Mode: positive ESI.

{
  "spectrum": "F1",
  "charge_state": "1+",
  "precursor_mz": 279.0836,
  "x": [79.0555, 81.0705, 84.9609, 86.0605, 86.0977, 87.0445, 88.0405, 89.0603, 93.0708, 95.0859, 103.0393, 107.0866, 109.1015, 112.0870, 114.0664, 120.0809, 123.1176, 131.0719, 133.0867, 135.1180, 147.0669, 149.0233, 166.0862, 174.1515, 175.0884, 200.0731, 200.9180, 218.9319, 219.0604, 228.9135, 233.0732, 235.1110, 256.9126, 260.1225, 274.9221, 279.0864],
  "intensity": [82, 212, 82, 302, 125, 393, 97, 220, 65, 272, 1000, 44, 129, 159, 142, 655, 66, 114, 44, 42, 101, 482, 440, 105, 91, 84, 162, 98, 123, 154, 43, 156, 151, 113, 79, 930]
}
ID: Small ions: 123.1176 C9H15+, 120.0809 C8H10N+, 112.0870 C5H10N3+, 109.1015 C8H13+, 103.0393 C4H7O3+, 95.0859 C7H11+, 93.0708 C7H9+, 89.0603 C4H9O2+, 87.0445 C4H7O2+, 86.0605 C4H8NO+, 81.0705 C6H9+. Ranked ion formulas (unconfirmed): C10H11N6O4+ 0.09. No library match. It comes off at 1.2 min.

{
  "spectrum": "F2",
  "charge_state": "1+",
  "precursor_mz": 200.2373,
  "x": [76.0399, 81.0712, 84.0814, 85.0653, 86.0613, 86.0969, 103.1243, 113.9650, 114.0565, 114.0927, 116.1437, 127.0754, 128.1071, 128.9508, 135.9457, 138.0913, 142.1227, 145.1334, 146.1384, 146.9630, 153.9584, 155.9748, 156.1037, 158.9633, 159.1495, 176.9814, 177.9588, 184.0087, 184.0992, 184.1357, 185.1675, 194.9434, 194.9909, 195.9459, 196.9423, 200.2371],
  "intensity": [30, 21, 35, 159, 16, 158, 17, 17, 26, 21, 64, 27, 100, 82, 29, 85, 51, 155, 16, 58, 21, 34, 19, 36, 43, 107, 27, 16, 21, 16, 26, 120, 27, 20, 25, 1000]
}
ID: Reads as inorganic or metal-containing ion. This scan alone may not settle the call. Confidence 0.78. It comes off at 1.2 min.

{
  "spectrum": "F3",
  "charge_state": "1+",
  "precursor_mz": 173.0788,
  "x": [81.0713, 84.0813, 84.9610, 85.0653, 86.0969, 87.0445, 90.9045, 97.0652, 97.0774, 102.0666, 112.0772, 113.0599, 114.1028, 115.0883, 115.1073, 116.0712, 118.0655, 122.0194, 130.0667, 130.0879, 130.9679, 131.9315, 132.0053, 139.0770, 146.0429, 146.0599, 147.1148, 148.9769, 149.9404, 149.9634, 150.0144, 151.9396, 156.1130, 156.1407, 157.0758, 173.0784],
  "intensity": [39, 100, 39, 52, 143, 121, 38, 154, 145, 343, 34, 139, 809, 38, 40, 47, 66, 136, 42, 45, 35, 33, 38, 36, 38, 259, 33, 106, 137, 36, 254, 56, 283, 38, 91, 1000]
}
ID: Small ions: 116.0712 C5H10NO2+. Formula: undetermined. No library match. It comes off at 1.3 min.

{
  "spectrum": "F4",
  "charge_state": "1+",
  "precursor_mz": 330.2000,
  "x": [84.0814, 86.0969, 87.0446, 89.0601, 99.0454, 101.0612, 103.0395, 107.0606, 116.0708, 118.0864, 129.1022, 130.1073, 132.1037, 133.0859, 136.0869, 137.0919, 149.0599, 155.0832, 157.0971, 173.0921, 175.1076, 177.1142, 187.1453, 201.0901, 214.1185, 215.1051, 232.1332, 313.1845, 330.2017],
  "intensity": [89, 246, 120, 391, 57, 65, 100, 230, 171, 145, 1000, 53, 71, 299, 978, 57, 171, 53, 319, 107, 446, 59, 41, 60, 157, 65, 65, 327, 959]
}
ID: Small ions: 136.0869 C7H10N3+, 118.0864 C5H12NO2+, 116.0708 C5H10NO2+, 107.0606 C6H7N2+, 103.0395 C4H7O3+, 89.0601 C4H9O2+, 87.0446 C4H7O2+, 86.0969 C5H12N+, 84.0814 C5H10N+. Formula: undetermined. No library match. It comes off at 1.3 min.

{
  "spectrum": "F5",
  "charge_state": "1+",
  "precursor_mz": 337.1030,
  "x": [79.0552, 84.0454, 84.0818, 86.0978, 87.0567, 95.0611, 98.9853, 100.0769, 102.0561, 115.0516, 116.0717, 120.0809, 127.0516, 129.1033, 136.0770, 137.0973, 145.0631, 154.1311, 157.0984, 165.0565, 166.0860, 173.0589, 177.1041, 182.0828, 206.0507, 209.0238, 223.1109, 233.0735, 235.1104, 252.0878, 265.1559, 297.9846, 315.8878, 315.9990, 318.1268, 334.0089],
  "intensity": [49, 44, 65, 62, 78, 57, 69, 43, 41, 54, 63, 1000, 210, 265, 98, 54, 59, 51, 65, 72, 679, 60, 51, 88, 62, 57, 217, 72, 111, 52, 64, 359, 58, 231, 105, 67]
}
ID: Small ions: 137.0973 C9H13O+, 129.1033 C6H13N2O+, 120.0809 C8H10N+, 116.0717 C5H10NO2+, 95.0611 C5H7N2+, 84.0818 C5H10N+. Formula: undetermined. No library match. It comes off at 1.3 min.

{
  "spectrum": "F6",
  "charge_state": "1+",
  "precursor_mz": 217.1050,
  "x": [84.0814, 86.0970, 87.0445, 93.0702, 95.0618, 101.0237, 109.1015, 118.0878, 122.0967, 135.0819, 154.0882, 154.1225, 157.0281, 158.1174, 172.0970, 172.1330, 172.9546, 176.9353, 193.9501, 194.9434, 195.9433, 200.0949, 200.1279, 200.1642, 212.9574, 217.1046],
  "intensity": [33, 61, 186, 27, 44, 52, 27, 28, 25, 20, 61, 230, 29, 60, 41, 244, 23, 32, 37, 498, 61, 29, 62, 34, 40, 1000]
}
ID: Reads as inorganic or metal-containing ion. This scan alone may not settle the call. Confidence 0.78. It comes off at 1.3 min.

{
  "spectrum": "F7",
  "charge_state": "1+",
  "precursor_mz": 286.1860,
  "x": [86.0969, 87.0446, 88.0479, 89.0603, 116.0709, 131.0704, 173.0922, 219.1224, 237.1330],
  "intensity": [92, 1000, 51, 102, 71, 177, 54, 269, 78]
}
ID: Ion formula probably C11H28NO7+. Confidence 0.71. It comes off at 1.3 min.
Ranked candidates for C11H24O7 [M+NH4]+: 0.15 COC(O)COCCOCCOCCOCCO | 0.85 other
Fragment ions: 87.0446 = C4H7O2+ | 89.0603 = C4H9O2+ | 131.0704 = C6H11O3+ | 219.1224 = C10H19O5+ loss of CH9NO2 | 237.1330 = C10H21O6+ loss of CH7NO

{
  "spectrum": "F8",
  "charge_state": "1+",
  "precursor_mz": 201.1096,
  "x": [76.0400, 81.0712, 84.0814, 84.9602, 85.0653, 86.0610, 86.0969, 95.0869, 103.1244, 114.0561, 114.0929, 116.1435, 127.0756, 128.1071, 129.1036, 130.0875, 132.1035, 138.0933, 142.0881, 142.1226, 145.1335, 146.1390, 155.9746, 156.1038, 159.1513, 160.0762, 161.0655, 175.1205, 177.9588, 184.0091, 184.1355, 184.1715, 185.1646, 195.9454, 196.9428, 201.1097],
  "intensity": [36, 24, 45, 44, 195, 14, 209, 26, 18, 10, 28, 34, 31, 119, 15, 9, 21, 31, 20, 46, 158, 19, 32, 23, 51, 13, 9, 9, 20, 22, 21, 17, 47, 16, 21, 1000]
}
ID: Formula: undetermined. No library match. It comes off at 1.3 min.

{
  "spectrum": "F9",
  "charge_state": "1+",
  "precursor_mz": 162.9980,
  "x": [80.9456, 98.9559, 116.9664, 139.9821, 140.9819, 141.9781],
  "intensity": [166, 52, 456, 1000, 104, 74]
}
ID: Reads as inorganic or metal-containing ion. Confidence 0.80. It comes off at 1.3 min.

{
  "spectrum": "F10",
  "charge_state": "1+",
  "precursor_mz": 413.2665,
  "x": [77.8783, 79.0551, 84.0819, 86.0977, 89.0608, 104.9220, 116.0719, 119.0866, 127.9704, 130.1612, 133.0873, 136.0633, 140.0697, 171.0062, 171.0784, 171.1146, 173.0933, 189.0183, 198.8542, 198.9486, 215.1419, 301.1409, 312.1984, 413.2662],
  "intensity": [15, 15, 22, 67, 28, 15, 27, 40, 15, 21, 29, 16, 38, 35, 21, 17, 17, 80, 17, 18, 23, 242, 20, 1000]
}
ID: Small ions: 119.0866 C9H11+, 84.0819 C5H10N+, 79.0551 C6H7+. Formula: undetermined. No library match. It comes off at 1.3 min.

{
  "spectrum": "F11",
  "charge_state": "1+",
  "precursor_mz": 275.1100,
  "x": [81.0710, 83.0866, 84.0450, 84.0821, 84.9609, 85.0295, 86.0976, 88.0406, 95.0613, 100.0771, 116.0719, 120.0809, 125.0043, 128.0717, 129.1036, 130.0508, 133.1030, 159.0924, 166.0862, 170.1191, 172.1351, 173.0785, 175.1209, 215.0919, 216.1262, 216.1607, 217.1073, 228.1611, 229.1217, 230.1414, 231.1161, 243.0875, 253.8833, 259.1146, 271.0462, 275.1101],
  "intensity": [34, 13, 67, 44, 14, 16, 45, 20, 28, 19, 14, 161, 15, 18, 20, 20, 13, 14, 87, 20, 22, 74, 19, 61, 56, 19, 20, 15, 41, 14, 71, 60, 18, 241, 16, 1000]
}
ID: Small ions: 120.0809 C8H10N+, 85.0295 C4H5O2+. Formula: undetermined. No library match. It comes off at 1.3 min.

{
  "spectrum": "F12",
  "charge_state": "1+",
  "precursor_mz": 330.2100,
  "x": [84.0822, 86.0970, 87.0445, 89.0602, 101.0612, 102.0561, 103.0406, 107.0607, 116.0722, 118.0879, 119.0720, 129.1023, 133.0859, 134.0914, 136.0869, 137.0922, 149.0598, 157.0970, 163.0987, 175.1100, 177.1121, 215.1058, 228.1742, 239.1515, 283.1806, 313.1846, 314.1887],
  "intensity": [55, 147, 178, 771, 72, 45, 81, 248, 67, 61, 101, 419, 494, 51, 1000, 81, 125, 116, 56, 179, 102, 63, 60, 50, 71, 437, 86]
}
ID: Precursor loses NH3 to 313.1846. Small ions: 107.0607 C6H7N2+, 89.0602 C4H9O2+, 87.0445 C4H7O2+, 86.0970 C5H12N+. Formula: undetermined. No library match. It comes off at 1.4 min.

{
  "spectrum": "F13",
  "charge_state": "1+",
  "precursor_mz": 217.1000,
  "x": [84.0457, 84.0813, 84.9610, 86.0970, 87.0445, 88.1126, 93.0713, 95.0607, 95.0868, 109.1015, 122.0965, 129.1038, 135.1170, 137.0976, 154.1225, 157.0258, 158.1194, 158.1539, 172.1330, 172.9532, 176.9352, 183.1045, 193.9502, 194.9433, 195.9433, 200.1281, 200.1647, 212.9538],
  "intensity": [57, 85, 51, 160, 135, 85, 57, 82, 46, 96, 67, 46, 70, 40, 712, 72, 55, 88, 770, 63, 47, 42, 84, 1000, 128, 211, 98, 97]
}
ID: Small ions: 135.1170 C10H15+, 122.0965 C8H12N+, 109.1015 C8H13+, 95.0607 C5H7N2+, 88.1126 C5H14N+, 87.0445 C4H7O2+, 86.0970 C5H12N+, 84.0813 C5H10N+. Formula: undetermined. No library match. It comes off at 1.4 min.

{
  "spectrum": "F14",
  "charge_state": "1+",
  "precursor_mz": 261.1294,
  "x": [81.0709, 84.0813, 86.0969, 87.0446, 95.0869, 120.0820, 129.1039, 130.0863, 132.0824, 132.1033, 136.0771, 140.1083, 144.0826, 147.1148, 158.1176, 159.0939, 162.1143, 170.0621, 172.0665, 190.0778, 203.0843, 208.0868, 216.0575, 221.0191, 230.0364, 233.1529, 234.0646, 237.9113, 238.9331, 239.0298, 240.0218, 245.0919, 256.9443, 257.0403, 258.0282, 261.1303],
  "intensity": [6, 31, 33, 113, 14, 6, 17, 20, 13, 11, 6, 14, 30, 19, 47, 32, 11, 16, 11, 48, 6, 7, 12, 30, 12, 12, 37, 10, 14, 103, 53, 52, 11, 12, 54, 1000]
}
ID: Small ions: 81.0709 C6H9+. Formula: undetermined. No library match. It comes off at 1.4 min.

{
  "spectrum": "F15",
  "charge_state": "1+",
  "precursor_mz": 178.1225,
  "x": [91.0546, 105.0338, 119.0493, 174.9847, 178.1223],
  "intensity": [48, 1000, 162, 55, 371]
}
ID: Ion formula probably C11H16NO+. Confidence 0.87. It comes off at 1.4 min.
Fragment ions: 91.0546 = C7H7+ loss of C4H9NO | 105.0338 = C7H5O+ loss of C4H11N | 119.0493 = C8H7O+ loss of C3H9N | 178.1223 = C11H16NO+ (precursor)

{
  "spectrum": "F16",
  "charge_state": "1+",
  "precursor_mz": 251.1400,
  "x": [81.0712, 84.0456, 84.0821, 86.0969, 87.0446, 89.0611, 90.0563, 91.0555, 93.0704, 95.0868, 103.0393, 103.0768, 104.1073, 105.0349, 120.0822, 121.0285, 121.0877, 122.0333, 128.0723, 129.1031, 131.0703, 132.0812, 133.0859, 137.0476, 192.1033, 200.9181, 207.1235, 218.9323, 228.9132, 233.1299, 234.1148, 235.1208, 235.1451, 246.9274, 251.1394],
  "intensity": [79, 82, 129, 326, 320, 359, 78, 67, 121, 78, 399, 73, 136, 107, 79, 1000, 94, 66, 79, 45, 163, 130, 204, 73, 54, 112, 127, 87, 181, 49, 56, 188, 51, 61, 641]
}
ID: The ion is C13H19N2O3+. This scan alone may not settle the call. Confidence 0.93. It comes off at 1.4 min.
Fragment ions: 86.0969 = C5H12N+ | 87.0446 = C4H7O2+ | 93.0704 = C7H9+ | 103.0393 = C4H7O3+ | 104.1073 = C5H14NO+ | 121.0285 = C7H5O2+ | 129.1031 = C6H13N2O+ | 131.0703 = C6H11O3+ | 132.0812 = C9H10N+ | 192.1033 = C11H14NO2+ loss of C2H5NO | 233.1299 = C13H17N2O2+ loss of H2O | 235.1208 = C13H17NO3+• | 251.1394 = C13H19N2O3+ (precursor)

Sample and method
Source: Homo sapiens
Acquired on: Q Exactive
Preparation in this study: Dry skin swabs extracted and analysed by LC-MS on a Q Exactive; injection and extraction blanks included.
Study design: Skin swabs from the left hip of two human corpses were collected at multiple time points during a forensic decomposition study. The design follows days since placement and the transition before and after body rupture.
Time: 14 days since placement
Clinical group: post rupture
Material: skin swab, left hip (dry swab)
Dataset: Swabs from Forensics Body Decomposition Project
